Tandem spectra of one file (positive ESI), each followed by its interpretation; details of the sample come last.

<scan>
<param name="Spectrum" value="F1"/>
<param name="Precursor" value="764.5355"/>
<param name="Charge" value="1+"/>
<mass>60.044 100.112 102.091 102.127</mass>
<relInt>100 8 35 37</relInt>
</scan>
By mass alone: 102.127 C6H16N+, 102.091 C5H12NO+, 100.112 C6H14N+, 60.044 C2H6NO+. It comes off at 1209 s.

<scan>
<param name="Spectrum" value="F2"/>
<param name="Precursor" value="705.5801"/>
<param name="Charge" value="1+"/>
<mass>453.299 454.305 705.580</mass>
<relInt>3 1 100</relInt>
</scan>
Tentative composition C42H82NaO4S+. It comes off at 1209 s.
Possible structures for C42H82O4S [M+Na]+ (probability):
- octadecyl 3-(3-octadecoxy-3-oxopropyl)sulfanylpropanoate, CCCCCCCCCCCCCCCCCCOC(=O)CCSCCC(=O)OCCCCCCCCCCCCCCCCCC: 41%
- something else: 59%
Peaks:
- 705.580 C42H82NaO4S+ precursor
- 453.299 C24H46NaO4S+

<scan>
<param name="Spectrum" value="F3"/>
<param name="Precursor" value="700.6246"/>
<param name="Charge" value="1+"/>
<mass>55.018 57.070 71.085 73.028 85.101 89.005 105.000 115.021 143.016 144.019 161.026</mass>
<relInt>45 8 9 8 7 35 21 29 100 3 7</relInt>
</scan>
Ranked ion formulas (unconfirmed): C42H86NO4S+ 0.30. By mass alone: 85.101 C6H13+, 73.028 C3H5O2+, 71.085 C5H11+, 57.070 C4H9+, 55.018 C3H3O+. It comes off at 1210 s.

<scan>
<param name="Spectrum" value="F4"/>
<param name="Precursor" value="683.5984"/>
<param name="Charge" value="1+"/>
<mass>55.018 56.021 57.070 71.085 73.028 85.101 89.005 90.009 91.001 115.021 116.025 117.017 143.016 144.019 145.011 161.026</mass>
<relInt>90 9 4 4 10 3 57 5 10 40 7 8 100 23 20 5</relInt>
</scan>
By mass alone: 73.028 C3H5O2+, 55.018 C3H3O+. It comes off at 1210 s.

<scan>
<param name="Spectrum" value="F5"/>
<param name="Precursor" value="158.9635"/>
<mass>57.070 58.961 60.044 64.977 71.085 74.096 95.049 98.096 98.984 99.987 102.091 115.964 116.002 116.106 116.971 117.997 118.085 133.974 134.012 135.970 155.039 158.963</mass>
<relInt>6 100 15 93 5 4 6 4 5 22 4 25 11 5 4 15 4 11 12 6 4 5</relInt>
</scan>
No confident match or formula. It comes off at 1210 s.

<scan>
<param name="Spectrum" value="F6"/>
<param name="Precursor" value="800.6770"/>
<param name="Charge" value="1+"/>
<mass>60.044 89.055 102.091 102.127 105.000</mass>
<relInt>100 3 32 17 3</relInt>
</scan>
By mass alone: 102.127 C6H16N+, 102.091 C5H12NO+, 60.044 C2H6NO+. It comes off at 1210 s.

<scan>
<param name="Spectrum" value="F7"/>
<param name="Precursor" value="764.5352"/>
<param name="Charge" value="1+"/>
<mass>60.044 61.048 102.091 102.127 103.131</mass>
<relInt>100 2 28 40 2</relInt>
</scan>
By mass alone: 102.127 C6H16N+, 102.091 C5H12NO+, 60.044 C2H6NO+. It comes off at 1211 s.

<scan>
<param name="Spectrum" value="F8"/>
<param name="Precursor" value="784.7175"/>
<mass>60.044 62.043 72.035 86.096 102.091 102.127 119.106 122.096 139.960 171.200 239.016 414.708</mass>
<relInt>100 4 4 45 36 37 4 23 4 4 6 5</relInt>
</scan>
By mass alone: 122.096 C8H12N+, 102.127 C6H16N+, 102.091 C5H12NO+, 86.096 C5H12N+, 60.044 C2H6NO+. Possible markers: 86.096 (leucine or isoleucine immonium). It comes off at 1211 s.

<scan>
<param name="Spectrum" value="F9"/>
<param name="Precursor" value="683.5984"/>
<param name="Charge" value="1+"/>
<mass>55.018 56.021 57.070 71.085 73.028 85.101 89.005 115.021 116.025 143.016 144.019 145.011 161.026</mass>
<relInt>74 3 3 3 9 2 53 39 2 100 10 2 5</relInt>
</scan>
Ranked ion formulas (unconfirmed): C42H83O4S+ 0.11. By mass alone: 73.028 C3H5O2+, 55.018 C3H3O+. It comes off at 1211 s.

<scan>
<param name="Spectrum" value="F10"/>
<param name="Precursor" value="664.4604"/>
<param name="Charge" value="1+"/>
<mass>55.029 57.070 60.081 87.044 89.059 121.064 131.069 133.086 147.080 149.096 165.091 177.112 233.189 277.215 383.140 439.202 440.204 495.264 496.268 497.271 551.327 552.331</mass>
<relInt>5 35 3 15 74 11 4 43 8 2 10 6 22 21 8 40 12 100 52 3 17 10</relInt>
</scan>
Tentative composition C34H66NO11+. It comes off at 1212 s.
Peaks:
- 277.215 C18H29O2+
- 233.189 C16H25O+
- 177.112 C8H17O4+
- 165.091 C10H13O2+
- 147.080 C10H11O+
- 133.086 C6H13O3+
- 131.069 C6H11O3+
- 121.064 C8H9O+
- 89.059 C4H9O2+
- 87.044 C4H7O2+
- 57.070 C4H9+

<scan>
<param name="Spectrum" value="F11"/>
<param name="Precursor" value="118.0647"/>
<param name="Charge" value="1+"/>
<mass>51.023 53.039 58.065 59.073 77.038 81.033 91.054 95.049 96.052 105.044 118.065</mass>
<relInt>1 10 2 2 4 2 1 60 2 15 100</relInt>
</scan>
Tentative composition C8H8N+. It comes off at 1213 s.

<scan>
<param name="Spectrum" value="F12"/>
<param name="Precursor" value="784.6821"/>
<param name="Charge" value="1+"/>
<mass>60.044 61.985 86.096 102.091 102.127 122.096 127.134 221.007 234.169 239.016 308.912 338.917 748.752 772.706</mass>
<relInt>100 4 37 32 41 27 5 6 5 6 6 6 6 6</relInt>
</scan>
By mass alone: 122.096 C8H12N+, 102.127 C6H16N+, 102.091 C5H12NO+, 86.096 C5H12N+, 60.044 C2H6NO+. Possible markers: 86.096 (leucine or isoleucine immonium). It comes off at 1213 s.

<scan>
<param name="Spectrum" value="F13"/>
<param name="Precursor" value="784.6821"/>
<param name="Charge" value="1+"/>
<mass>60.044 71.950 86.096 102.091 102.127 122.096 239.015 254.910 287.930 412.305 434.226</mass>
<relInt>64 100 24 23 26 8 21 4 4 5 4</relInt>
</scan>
By mass alone: 122.096 C8H12N+, 102.127 C6H16N+, 102.091 C5H12NO+, 86.096 C5H12N+, 60.044 C2H6NO+. Possible markers: 86.096 (leucine or isoleucine immonium). It comes off at 1213 s.

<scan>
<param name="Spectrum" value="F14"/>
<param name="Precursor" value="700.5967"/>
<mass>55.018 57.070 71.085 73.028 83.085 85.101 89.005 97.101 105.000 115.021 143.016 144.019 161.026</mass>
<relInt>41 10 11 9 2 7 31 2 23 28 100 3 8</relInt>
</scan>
By mass alone: 85.101 C6H13+, 73.028 C3H5O2+, 71.085 C5H11+, 57.070 C4H9+, 55.018 C3H3O+. It comes off at 1213 s.

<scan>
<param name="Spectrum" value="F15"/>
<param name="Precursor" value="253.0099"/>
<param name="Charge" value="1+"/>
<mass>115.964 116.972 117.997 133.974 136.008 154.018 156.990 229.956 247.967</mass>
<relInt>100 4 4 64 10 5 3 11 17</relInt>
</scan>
Likely inorganic or metal-containing ion. It comes off at 1214 s.

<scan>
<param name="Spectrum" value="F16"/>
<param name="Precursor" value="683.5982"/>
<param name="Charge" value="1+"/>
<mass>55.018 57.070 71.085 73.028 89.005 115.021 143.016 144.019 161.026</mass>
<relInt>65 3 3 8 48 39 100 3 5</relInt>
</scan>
Ranked ion formulas (unconfirmed): C42H83O4S+ 0.10. By mass alone: 73.028 C3H5O2+, 55.018 C3H3O+. It comes off at 1214 s.

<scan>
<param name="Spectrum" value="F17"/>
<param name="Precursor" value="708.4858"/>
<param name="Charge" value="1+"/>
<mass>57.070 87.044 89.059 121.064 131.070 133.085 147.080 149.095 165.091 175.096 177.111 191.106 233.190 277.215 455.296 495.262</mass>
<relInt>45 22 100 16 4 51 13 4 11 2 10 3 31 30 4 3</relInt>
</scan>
[M+NH4]+ of C36H66O12, probably Octoxynol-11, CC(C)(C)CC(C)(C)c1ccc(OCCOCCOCCOCCOCCOCCOCCOCCOCCOCCOCCO)cc1. Class: Benzene and substituted derivatives. It comes off at 1214 s.
Possible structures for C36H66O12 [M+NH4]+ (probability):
- Octoxynol-11, CC(C)(C)CC(C)(C)c1ccc(OCCOCCOCCOCCOCCOCCOCCOCCOCCOCCOCCO)cc1: 76%
- CCCCCCCCc1ccc(OCCOCCOCCOCCOCCOCCOCCOCCOCCOCCOCCO)cc1: 3%
- something else: 21%
Peaks:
- 277.215 C18H29O2+ from *CCOCCOc1ccc(C(C)(C)CC(C)(C)C)cc1
- 233.190 C16H25O+ from *CCOc1ccc(C(C)(C)CC(C)(C)C)cc1
- 177.111 C8H17O4+ from *CCOCCOCCOCCO
- 165.091 C10H13O2+
- 149.095 C10H13O+
- 147.080 C10H11O+
- 133.085 C6H13O3+ from *CCOCCOCCO
- 121.064 C8H9O+
- 89.059 C4H9O2+ from *CCOCCO
- 87.044 C4H7O2+
- 57.070 C4H9+ from *C(C)(C)C

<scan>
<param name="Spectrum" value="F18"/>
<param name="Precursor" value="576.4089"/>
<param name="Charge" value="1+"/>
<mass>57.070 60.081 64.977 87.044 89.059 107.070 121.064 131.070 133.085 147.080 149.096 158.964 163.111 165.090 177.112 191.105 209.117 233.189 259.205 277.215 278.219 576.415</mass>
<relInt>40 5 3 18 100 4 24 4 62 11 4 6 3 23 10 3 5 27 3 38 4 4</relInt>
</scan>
Tentatively Anapoe-X-114, CC(C)(C)CC(C)(C)c1ccc(OCCOCCOCCOCCOCCOCCOCCOCCO)cc1 or a related isomer (C30H54O9, [M+NH4]+). It comes off at 1215 s.
Possible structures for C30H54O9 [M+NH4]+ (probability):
- Anapoe-X-114, CC(C)(C)CC(C)(C)c1ccc(OCCOCCOCCOCCOCCOCCOCCOCCO)cc1: 38%
- CCCCCCCCc1ccc(OCCOCCOCCOCCOCCOCCOCCOCCO)cc1: 11%
- something else: 51%
Peaks:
- 576.415 C30H58NO9+ precursor
- 277.215 C18H29O2+
- 233.189 C16H25O+
- 209.117 C12H17O3+
- 177.112 C8H17O4+
- 165.090 C10H13O2+
- 149.096 C10H13O+
- 147.080 C10H11O+
- 133.085 C6H13O3+
- 121.064 C8H9O+
- 107.070 C4H11O3+
- 89.059 C4H9O2+
- 87.044 C4H7O2+
- 57.070 C4H9+

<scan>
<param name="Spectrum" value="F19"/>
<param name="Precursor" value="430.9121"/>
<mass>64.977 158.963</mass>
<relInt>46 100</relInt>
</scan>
Likely inorganic or metal-containing ion. It comes off at 1215 s.

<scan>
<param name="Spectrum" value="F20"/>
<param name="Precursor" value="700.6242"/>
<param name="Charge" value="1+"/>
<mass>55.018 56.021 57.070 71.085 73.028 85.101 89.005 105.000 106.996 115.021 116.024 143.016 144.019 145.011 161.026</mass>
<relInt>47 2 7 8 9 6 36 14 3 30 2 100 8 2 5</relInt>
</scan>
By mass alone: 85.101 C6H13+, 73.028 C3H5O2+, 71.085 C5H11+, 57.070 C4H9+, 55.018 C3H3O+. It comes off at 1216 s.

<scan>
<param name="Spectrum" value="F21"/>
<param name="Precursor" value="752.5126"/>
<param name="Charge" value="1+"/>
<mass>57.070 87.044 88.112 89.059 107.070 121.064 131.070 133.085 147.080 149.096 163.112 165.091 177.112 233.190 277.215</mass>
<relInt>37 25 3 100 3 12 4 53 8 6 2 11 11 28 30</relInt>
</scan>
[M+NH4]+ of C38H70O13, probably CC(C)(C)CC(C)(C)c1ccc(OCCOCCOCCOCCOCCOCCOCCOCCOCCOCCOCCOCCO)cc1. Class: Benzene and substituted derivatives. It comes off at 1217 s.
Possible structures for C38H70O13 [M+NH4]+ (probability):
- CC(C)(C)CC(C)(C)c1ccc(OCCOCCOCCOCCOCCOCCOCCOCCOCCOCCOCCOCCO)cc1: 75%
- CCCCCCCCc1ccc(OCCOCCOCCOCCOCCOCCOCCOCCOCCOCCOCCOCCO)cc1: 4%
- something else: 21%
Peaks:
- 277.215 C18H29O2+ from *CCOCCOc1ccc(C(C)(C)CC(C)(C)C)cc1
- 233.190 C16H25O+ from *CCOc1ccc(C(C)(C)CC(C)(C)C)cc1
- 177.112 C8H17O4+ from *CCOCCOCCOCCO
- 165.091 C10H13O2+
- 149.096 C10H13O+
- 147.080 C10H11O+
- 133.085 C6H13O3+ from *CCOCCOCCO
- 121.064 C8H9O+
- 89.059 C4H9O2+ from *CCOCCO
- 87.044 C4H7O2+
- 57.070 C4H9+ from *C(C)(C)C

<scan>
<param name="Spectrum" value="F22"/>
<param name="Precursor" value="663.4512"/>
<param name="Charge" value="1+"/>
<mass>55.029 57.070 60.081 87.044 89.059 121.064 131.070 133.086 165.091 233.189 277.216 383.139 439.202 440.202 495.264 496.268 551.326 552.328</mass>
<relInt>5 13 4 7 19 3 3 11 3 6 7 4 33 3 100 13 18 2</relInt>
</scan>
Tentatively Tris(2,4-di-tert-butylphenyl)phosphate, CC(C)(C)c1ccc(OP(=O)(Oc2ccc(C(C)(C)C)cc2C(C)(C)C)Oc2ccc(C(C)(C)C)cc2C(C)(C)C)c(C(C)(C)C)c1 or a related isomer (C42H63O4P, [M+H]+). Class: Organic phosphoric acids and derivatives. It comes off at 1217 s.
Possible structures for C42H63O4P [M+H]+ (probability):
- Tris(2,4-di-tert-butylphenyl)phosphate, CC(C)(C)c1ccc(OP(=O)(Oc2ccc(C(C)(C)C)cc2C(C)(C)C)Oc2ccc(C(C)(C)C)cc2C(C)(C)C)c(C(C)(C)C)c1: 45%
- something else: 55%
Peaks:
- 551.326 C34H48O4P+ (C8H16 lost)
- 495.264 C30H40O4P+ (C12H24 lost)
- 439.202 C26H32O4P+
- 383.139 C22H24O4P+
- 233.189 C16H25O+
- 57.070 C4H9+

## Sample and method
Organism: Staphylococcus aureus
MS platform: Q Exactive Plus
Study design: Staphylococcus aureus lipoprotein Lpl1 from strain SA113 was digested with trypsin and the resulting lipopeptides analysed by LC-MS/MS to determine their lipid moiety structures (diacyl and triacyl).
Strain: SA113
Material: purified lipoprotein Lpl1 tryptic digest
Extract: trypsin digest in MeOH/H2O 1:1
Data set: Staphylococcus aureus lipopeptides
Tags: Staphylococcus aureus, lipopeptides, septic arthritis
